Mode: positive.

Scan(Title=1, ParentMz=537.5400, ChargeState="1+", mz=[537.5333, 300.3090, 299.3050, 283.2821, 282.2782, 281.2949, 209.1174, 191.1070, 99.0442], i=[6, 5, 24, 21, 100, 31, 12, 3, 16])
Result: [M+H]+ of C34H68N2O2; probably N-[2-(hexadecanoylamino)ethyl]hexadecanamide, CCCCCCCCCCCCCCCC(=O)NCCNC(=O)CCCCCCCCCCCCCCC or a near isomer. Class: Fatty Acyls. (p = 0.70). RT 375 s.
Ranked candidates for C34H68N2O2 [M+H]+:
N-[2-(hexadecanoylamino)ethyl]hexadecanamide, CCCCCCCCCCCCCCCC(=O)NCCNC(=O)CCCCCCCCCCCCCCC (70%)
something else (30%)
Annotated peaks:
99.0442 = C5H7O2+
281.2949 = C18H37N2+
282.2782 = C18H36NO+
299.3050 = C18H39N2O+
537.5333 = precursor

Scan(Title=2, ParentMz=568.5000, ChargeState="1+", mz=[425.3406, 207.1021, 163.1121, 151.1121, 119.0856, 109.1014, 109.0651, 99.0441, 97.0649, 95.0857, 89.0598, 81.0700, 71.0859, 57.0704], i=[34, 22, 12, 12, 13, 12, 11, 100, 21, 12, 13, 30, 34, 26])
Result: Small ions: 119.0856 C9H11+, 109.1014 C8H13+, 95.0857 C7H11+, 89.0598 C4H9O2+, 81.0700 C6H9+, 71.0859 C5H11+, 57.0704 C4H9+. RT 373 s.

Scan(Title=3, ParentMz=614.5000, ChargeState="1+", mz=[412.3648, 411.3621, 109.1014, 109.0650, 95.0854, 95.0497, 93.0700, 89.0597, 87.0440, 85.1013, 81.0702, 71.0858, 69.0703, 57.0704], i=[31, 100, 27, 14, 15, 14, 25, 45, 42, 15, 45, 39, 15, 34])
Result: Tentative composition C35H68NO7+. Another ion of the same compound would help confirm this. (p = 0.84). RT 374 s.
Annotated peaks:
57.0704 = C4H9+
69.0703 = C5H9+
71.0858 = C5H11+
81.0702 = C6H9+
85.1013 = C6H13+
87.0440 = C4H7O2+
93.0700 = C7H9+
95.0497 = C6H7O+
95.0854 = C7H11+
109.0650 = C7H9O+
109.1014 = C8H13+

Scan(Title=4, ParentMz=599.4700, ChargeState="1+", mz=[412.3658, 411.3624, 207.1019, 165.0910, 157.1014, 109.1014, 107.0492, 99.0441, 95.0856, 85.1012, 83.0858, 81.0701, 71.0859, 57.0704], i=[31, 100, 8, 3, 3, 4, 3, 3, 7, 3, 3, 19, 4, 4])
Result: C38H63O5+; most likely C38H62O5 as [M+H]+. No structure assigned. Class: Steroids and steroid derivatives. (p = 0.77). RT 374 s.
Ranked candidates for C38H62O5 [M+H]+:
CCC(CCC(C)C1CCC2C3C(=O)C=C4CC(OC(=O)CCCCCCCC(=O)O)CCC4(C)C3CCC12C)C(C)C (in silico) (13%)
CCCCCCCCCCCCC=CC12C(=O)OC3(C)OC4(C)OC(=O)C(=CC1CCCCCCCCCCCC)C4C32 (6%)
something else (81%)
Annotated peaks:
81.0701 = C6H9+
95.0856 = C7H11+
207.1019 = C12H15O3+
411.3624 = C29H47O+

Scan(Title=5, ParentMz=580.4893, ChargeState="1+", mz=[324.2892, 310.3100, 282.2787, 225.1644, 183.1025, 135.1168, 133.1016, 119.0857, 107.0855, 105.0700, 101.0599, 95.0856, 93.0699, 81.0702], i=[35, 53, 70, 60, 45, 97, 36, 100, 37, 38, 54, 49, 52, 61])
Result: Small ions: 135.1168 C10H15+, 133.1016 C10H13+, 119.0857 C9H11+, 107.0855 C8H11+, 105.0700 C8H9+, 95.0856 C7H11+, 93.0699 C7H9+, 81.0702 C6H9+. Candidate ion formulas, none certain: C35H66NO5+ 0.29. RT 377 s.

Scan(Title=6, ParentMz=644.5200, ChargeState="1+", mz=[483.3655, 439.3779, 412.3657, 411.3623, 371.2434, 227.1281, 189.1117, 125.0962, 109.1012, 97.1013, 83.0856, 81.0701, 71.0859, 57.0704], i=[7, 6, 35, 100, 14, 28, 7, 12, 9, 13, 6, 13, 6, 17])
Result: Small ions: 109.1012 C8H13+, 97.1013 C7H13+, 83.0856 C6H11+, 81.0701 C6H9+, 71.0859 C5H11+, 57.0704 C4H9+. RT 372 s.

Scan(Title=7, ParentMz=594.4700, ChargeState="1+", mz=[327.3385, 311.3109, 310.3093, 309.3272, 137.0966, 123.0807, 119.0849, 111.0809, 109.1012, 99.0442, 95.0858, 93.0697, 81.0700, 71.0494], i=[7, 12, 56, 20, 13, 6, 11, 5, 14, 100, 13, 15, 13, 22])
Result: Small ions: 109.1012 C8H13+, 95.0858 C7H11+, 93.0697 C7H9+, 81.0700 C6H9+. RT 374 s.

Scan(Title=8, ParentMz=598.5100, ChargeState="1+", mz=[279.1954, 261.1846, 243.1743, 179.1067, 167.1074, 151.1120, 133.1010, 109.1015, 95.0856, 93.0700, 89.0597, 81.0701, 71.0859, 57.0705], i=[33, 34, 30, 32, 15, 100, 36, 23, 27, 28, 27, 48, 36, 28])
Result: Small ions: 133.1010 C10H13+, 109.1015 C8H13+, 95.0856 C7H11+, 93.0700 C7H9+, 89.0597 C4H9O2+, 81.0701 C6H9+, 71.0859 C5H11+, 57.0705 C4H9+. Often a marker: 89.0597 (polyethylene glycol unit); isomers are possible. RT 377 s.

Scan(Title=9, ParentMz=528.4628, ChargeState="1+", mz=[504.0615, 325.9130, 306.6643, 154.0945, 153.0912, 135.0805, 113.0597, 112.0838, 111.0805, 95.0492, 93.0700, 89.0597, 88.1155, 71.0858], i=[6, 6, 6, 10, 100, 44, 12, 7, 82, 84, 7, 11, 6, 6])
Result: Candidate ion formulas, none certain: C31H62NO5+ 0.63. If C31H62NO5+: fragment formulas: 153.0912 C9H13O2+, 135.0805 C9H11O+, 113.0597 C6H9O2+, 111.0805 C7H11O+, 95.0492 C6H7O+, 93.0700 C7H9+, 71.0858 C5H11+. RT 378 s.

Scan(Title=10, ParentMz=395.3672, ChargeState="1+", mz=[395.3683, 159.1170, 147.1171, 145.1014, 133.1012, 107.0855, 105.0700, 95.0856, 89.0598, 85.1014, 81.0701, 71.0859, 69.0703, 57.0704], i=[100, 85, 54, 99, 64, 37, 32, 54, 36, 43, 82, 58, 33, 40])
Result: C29H47+; most likely C29H50O2 as [M+H-2H2O]+. No structure assigned. Class: Steroids and steroid derivatives. (p = 0.86). RT 373 s.
Annotated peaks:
57.0704 = C4H9+
69.0703 = C5H9+
71.0859 = C5H11+
81.0701 = C6H9+
85.1014 = C6H13+
95.0856 = C7H11+
105.0700 = C8H9+
107.0855 = C8H11+
133.1012 = C10H13+
145.1014 = C11H13+
147.1171 = C11H15+
159.1170 = C12H15+
395.3683 = precursor

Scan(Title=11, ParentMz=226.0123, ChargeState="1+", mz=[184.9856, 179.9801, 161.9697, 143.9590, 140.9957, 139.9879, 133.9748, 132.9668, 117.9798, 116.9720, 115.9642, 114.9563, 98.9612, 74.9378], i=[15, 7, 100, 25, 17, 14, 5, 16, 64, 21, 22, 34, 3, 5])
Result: Reads as inorganic or metal-containing ion. (p = 0.80). RT 378 s.

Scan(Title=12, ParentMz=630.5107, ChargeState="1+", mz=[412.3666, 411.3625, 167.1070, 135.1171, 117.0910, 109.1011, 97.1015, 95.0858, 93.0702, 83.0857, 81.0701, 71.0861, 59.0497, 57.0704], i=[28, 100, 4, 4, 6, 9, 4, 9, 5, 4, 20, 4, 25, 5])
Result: Small ions: 109.1011 C8H13+, 95.0858 C7H11+, 81.0701 C6H9+, 59.0497 C3H7O+, 57.0704 C4H9+. RT 373 s.

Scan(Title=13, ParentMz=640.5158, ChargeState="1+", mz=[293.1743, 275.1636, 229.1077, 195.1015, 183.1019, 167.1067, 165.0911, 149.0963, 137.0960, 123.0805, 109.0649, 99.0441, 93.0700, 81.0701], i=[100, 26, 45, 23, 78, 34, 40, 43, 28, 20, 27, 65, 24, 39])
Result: Small ions: 93.0700 C7H9+, 81.0701 C6H9+. Candidate ion formulas, none certain: C37H70NO7+ 0.44. RT 377 s.

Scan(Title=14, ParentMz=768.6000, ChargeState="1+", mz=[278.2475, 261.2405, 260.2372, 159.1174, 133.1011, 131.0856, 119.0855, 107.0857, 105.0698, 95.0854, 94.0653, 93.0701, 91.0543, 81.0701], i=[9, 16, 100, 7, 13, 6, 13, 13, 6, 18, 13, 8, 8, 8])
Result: A weak lead: HexCer 38:3;O3, C44H81NO9, [M+H]+. (p = 0.77). RT 375 s.
Annotated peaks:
81.0701 = C6H9+
91.0543 = C7H7+
93.0701 = C7H9+
94.0653 = C6H8N+
95.0854 = C7H11+
105.0698 = C8H9+
107.0857 = C8H11+
119.0855 = C9H11+
131.0856 = C10H11+
133.1011 = C10H13+
159.1174 = C12H15+
260.2372 = C18H30N+
278.2475 = C18H32NO+

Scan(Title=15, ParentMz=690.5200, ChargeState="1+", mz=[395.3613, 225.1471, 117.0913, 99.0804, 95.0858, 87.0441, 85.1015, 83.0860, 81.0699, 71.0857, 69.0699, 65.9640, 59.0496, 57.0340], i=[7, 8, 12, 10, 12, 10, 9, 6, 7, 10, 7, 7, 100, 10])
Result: Small ions: 95.0858 C7H11+, 87.0441 C4H7O2+, 85.1015 C6H13+, 83.0860 C6H11+, 81.0699 C6H9+, 71.0857 C5H11+, 69.0699 C5H9+, 59.0496 C3H7O+, 57.0340 C3H5O+. RT 374 s.

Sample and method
Sample origin: Homo sapiens
Instrument: Q Exactive
Time: day 5
Material: arm skin swab
Method: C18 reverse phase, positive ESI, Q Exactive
Extract: ethanol-water (9:1)
Tags: SEED, untargeted metabolomics, fecal
Repository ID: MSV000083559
